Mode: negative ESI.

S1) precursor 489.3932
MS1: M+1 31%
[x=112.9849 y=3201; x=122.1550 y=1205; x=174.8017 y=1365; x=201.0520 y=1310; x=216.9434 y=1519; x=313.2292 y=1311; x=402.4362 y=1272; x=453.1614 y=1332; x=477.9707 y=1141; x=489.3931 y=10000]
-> Best ion formula, uncertain: C31H53O4-. This scan alone may not settle the call. Some main peaks are unassigned, so the spectrum may be mixed. Observed at 7.3 min. CE 35.

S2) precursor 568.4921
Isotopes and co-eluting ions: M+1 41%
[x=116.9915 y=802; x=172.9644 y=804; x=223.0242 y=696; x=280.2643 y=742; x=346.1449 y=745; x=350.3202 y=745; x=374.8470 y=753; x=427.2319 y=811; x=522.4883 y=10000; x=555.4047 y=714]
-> Best ion formula, uncertain: C34H66NO5-. Estimated probability 0.70. Observed at 7.3 min. CE 35.
Peaks: 280.2643 = C18H34NO-; 522.4883 = C33H64NO3- (loss of CH2O2)

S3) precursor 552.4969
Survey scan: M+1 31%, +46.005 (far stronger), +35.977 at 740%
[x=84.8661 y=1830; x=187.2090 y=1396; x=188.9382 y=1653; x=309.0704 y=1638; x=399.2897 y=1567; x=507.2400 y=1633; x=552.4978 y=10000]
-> The ion is C34H66NO4-. Another ion of the same compound would help confirm this. Observed at 7.3 min. CE 35.

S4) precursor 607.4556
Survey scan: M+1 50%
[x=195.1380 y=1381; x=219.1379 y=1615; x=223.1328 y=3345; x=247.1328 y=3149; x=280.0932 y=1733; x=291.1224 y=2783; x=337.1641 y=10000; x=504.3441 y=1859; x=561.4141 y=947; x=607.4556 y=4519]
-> Likely formula C36H64O7 ([M-H]-, ion C36H63O7-). Estimated probability 0.87. Observed at 7.3 min. CE 35.
Peaks: 195.1380 = C12H19O2-; 219.1379 = C14H19O2-; 223.1328 = C13H19O3-; 247.1328 = C15H19O3-; 291.1224 = C16H19O5-; 337.1641 = C18H25O6-; 561.4141 = C34H57O6- (loss of C2H6O); 607.4556 = precursor

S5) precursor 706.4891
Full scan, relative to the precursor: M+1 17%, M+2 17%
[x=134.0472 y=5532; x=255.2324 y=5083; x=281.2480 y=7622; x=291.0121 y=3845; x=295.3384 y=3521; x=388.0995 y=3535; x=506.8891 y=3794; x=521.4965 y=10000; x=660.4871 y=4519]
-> Best ion formula, uncertain: C41H64N5O5-. This scan alone may not settle the call. Estimated probability 0.71. Observed at 7.4 min. CE 35.
Peaks: 134.0472 = C5H4N5-; 255.2324 = C16H31O2-; 281.2480 = C18H33O2-; 295.3384 = C21H43-; 660.4871 = C40H62N5O3- (loss of CH2O2)

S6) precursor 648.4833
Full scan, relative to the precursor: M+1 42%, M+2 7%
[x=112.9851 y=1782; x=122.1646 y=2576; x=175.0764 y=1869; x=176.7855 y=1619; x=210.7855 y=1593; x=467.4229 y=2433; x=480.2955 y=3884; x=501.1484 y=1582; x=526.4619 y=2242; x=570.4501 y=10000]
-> Best ion formula, uncertain: C36H67NNaO7-. Another ion of the same compound would help confirm this. Estimated probability 0.55. Observed at 7.4 min. CE 35.
Peaks: 112.9851 = C2H2NaO4-; 175.0764 = C11H11O2-; 480.2955 = C24H43NNaO7-

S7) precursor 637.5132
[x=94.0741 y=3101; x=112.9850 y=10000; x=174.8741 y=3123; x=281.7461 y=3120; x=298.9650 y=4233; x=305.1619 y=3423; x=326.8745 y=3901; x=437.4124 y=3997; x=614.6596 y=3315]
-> Likely inorganic or metal-containing ion. Estimated probability 0.65. The spectrum may be mixed. Observed at 7.4 min. CE 35.

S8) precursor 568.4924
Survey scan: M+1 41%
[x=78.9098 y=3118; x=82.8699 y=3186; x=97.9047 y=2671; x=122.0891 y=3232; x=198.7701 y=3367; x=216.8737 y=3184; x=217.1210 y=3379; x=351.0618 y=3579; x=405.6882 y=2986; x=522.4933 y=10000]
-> Best ion formula, uncertain: C34H66NO5-. This scan alone may not settle the call. Some main peaks are unassigned, so the spectrum may be mixed. Observed at 7.4 min. CE 35.

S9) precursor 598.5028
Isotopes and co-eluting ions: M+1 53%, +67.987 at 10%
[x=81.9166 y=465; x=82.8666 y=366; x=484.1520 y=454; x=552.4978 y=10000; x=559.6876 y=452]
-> Best ion formula, uncertain: C35H68NO6-. Class: Sphingolipids. Estimated probability 0.85. Observed at 7.4 min. CE 35.
Peaks: 552.4978 = C34H66NO4- (loss of CH2O2)

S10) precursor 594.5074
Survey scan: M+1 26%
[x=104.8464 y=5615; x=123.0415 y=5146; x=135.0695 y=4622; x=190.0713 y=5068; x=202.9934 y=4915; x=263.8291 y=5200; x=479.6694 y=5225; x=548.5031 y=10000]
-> Best ion formula, uncertain: C36H68NO5-. Some main peaks are unassigned, so the spectrum may be mixed. Observed at 7.4 min. CE 35.

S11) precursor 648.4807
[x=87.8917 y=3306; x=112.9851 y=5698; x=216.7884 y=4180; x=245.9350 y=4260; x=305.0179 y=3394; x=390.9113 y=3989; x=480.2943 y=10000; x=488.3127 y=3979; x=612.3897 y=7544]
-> Best ion formula, uncertain: C36H67NNaO7-. Another ion of the same compound would help confirm this. Some main peaks are unassigned, so the spectrum may be mixed. The spectrum may be mixed. Observed at 7.4 min. CE 35.

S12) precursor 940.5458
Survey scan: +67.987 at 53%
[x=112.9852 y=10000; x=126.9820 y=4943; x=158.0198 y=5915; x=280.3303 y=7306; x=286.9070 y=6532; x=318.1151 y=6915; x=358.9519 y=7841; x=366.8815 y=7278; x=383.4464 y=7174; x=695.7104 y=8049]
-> Best ion formula, uncertain: C52H78NO14-. This scan alone may not settle the call. Some main peaks are unassigned, so the spectrum may be mixed. Observed at 7.4 min. CE 35.

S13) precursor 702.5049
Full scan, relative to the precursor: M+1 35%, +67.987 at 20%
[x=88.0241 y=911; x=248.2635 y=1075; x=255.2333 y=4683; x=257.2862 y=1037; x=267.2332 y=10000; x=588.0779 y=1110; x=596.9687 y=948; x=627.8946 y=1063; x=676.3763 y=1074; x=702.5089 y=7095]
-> Probably PE 33:1, C38H74NO8P, as [M-H]-. Estimated probability 0.75. Observed at 7.4 min. CE 35.
Peaks: 255.2333 = C16H31O2-; 257.2862 = C17H37O-; 267.2332 = C17H31O2-; 702.5089 = precursor

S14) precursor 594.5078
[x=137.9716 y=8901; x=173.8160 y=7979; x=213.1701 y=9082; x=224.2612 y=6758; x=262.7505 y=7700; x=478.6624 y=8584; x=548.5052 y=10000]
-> Best ion formula, uncertain: C36H68NO5-. Some main peaks are unassigned, so the spectrum may be mixed. Observed at 7.5 min. CE 35.

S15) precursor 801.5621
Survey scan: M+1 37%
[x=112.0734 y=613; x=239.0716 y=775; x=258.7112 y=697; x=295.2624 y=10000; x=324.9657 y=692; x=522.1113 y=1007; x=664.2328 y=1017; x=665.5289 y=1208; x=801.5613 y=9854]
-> Best ion formula, uncertain: C44H82O10P-. Observed at 7.5 min. CE 35.
Peaks: 239.0716 = C15H11O3-; 295.2624 = C19H35O2-; 801.5613 = precursor

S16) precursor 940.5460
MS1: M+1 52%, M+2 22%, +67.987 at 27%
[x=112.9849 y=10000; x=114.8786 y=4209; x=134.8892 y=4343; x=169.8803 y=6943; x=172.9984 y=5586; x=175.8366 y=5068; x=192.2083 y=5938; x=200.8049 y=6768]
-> Best ion formula, uncertain: C52H78NO14-. This scan alone may not settle the call. Some main peaks are unassigned, so the spectrum may be mixed. Observed at 7.5 min. CE 35.

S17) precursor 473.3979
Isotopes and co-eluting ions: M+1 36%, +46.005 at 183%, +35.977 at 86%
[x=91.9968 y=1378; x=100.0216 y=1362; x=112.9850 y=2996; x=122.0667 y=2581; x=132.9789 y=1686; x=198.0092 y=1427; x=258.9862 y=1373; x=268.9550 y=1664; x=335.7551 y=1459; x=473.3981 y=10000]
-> Best ion formula, uncertain: C31H53O3-. Another ion of the same compound would help confirm this. Some main peaks are unassigned, so the spectrum may be mixed. Observed at 7.5 min. CE 35.

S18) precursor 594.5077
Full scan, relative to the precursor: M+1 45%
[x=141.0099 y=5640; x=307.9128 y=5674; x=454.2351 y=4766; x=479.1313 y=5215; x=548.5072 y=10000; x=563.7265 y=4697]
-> Best ion formula, uncertain: C36H68NO5-. Some main peaks are unassigned, so the spectrum may be mixed. Observed at 7.5 min. CE 35.

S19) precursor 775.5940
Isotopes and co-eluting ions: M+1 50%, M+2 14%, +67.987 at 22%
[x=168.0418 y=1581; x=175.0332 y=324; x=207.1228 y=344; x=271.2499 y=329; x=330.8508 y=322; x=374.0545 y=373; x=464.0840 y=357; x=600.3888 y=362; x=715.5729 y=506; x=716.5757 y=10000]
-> Best ion formula, uncertain: C42H84N2O8P-. Estimated probability 0.63. Observed at 7.5 min. CE 35.
Peaks: 168.0418 = C4H11NO4P-; 715.5729 = C40H80N2O6P- (loss of C2H4O2)

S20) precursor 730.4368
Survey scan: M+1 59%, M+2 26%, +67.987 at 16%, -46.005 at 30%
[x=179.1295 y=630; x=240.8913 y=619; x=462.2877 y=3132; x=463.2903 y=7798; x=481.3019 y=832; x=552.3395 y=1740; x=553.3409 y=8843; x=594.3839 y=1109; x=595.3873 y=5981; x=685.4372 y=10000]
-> Candidate ion formulas, none certain: C37H64NO13- (score 0.23, explains 92%). Observed at 7.5 min. CE 35.

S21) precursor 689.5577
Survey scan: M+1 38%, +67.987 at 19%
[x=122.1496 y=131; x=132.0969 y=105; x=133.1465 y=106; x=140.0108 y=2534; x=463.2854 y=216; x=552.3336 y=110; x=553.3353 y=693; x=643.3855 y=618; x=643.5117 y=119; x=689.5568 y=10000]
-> Probably PE-Cer 36:0;O2, C38H79N2O6P, as [M-H]-. Estimated probability 0.81. Observed at 7.5 min. CE 35.
Peaks: 140.0108 = C2H7NO4P-; 643.5117 = C36H72N2O5P- (loss of C2H6O); 689.5568 = precursor

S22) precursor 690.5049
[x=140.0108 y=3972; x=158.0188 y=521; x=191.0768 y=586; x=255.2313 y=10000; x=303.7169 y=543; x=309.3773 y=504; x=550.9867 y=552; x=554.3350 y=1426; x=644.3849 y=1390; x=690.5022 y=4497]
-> Likely formula C37H74NO8P ([M-H]-, ion C37H73NO8P-). This scan alone may not settle the call. Estimated probability 0.93. The spectrum may be mixed. Observed at 7.5 min. CE 35.
Peaks: 140.0108 = C2H7NO4P-; 255.2313 = C16H31O2-; 690.5022 = precursor

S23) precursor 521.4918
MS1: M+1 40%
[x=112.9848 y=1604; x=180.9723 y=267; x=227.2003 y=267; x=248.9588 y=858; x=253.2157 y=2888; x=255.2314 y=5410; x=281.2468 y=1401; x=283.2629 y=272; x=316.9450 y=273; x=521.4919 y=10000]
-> Candidate ion formulas, none certain: C34H65O3- (score 0.69, explains 48%). If right, neutral C34H66O3, [M-H]-. Under C34H65O3-: peaks explained: 283.2629 C18H35O2-, 281.2468 C18H33O2-, 255.2314 C16H31O2-, 253.2157 C16H29O2-, 227.2003 C14H27O2-. Observed at 7.6 min. CE 35.

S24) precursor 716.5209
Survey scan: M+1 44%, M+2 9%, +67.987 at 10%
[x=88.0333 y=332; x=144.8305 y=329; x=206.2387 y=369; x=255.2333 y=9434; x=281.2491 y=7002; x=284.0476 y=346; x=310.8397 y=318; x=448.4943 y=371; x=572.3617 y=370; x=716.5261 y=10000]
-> Probably PE 34:1, C39H76NO8P, as [M-H]-. Estimated probability 0.75. Observed at 7.6 min. CE 35.
Peaks: 255.2333 = C16H31O2-; 281.2491 = C18H33O2-; 716.5261 = precursor

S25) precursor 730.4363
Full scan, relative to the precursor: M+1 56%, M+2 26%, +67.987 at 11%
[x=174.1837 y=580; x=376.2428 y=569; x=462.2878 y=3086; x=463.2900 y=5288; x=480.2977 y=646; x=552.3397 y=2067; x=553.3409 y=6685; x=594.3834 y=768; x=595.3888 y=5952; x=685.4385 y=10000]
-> Candidate ion formulas, none certain: C37H64NO13- (score 0.44, explains 79%). Observed at 7.6 min. CE 35.

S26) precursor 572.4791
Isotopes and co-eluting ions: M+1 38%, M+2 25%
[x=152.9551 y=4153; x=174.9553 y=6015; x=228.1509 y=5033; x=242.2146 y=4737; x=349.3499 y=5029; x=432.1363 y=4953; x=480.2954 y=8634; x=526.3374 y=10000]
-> Best ion formula, uncertain: C34H67ClNO3-. Another ion of the same compound would help confirm this. Some main peaks are unassigned, so the spectrum may be mixed. Observed at 7.6 min. CE 35.

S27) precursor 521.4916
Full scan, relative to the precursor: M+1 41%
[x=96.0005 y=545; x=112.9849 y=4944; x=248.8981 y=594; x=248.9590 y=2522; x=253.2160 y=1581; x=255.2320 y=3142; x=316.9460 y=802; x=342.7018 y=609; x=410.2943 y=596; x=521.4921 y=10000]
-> The ion is C34H65O3-. This scan alone may not settle the call. Observed at 7.6 min. CE 35.

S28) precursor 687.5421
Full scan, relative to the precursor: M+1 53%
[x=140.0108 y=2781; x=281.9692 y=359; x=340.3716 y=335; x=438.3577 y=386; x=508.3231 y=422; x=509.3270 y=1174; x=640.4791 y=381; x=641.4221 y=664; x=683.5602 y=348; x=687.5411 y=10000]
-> Likely formula C38H77N2O6P ([M-H]-, ion C38H76N2O6P-). Estimated probability 0.89. Observed at 7.6 min. CE 35.
Peaks: 140.0108 = C2H7NO4P-; 687.5411 = precursor

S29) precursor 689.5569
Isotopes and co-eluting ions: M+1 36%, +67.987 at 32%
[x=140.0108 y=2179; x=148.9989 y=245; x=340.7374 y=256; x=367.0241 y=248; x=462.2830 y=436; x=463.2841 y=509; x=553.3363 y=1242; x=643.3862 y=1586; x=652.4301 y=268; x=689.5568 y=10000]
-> Probably PE-Cer 36:0;O2, C38H79N2O6P, as [M-H]-. Observed at 7.6 min. CE 35.

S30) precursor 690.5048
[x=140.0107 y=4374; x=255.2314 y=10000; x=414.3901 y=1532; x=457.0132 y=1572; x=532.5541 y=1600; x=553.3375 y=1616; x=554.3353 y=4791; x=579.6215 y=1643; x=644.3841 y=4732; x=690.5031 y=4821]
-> Tentatively the lipid PE 32:0 (C37H74NO8P, [M-H]-). The spectrum may be mixed. Observed at 7.6 min. CE 35.

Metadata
Sample origin: Homo sapiens
Instrument: Obitrap ID-X Tribrid
Study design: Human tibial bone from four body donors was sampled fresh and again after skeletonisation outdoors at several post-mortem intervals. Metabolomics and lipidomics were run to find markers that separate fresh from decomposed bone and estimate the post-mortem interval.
Sample metadata: method: HILIC, negative ESI, metabolomics; clinical group: deceased body donor; decomposition stage: Skeletonised; time: 219 days post-mortem; material: tibial bone
Study: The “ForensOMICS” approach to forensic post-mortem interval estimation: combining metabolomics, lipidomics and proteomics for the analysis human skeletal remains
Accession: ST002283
